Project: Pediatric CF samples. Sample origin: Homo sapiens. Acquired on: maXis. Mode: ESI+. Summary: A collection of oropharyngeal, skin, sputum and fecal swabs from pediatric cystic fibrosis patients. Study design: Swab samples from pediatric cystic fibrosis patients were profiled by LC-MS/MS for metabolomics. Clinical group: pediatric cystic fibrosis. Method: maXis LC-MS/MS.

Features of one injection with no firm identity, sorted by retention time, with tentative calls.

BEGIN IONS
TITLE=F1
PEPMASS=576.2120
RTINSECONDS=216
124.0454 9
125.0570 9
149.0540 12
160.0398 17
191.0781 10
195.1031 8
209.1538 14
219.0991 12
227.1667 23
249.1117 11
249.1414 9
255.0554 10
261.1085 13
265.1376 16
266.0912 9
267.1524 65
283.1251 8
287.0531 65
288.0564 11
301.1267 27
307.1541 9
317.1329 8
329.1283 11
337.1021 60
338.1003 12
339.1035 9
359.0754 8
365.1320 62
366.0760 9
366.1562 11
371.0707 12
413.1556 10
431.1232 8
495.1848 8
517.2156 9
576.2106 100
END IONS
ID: Best ion formula, uncertain: C27H36NaO12+. What was isolated is the M+1 isotope of that ion.

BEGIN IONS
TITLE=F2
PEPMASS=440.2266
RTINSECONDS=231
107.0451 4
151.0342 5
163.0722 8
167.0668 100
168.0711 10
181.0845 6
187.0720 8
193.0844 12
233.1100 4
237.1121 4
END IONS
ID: Best ion formula, uncertain: C22H34NO8+. This ion alone may not settle the call. Much of the strong signal is not assigned to this ion.

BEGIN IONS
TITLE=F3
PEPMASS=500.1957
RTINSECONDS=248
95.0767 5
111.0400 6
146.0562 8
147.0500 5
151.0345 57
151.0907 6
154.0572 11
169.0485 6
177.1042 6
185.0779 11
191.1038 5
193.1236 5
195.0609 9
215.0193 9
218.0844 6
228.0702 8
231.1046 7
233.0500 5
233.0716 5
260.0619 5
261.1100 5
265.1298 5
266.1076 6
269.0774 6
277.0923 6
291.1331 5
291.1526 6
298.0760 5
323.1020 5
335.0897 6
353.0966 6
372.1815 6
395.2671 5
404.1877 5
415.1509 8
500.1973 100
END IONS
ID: Ranked ion formulas (unconfirmed): C27H29F3N3OS+ 0.50. Top candidate: [M+H]+ of C27H28F3N3OS. If C27H29F3N3OS+: assigned ions: 335.0897 C21H16FOS+, 266.1076 C16H13FN3+, 191.1038 C10H14F3+, 177.1042 C7H17N2OS+, 151.0907 C10H12F+, 151.0345 C9H5F2+. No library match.
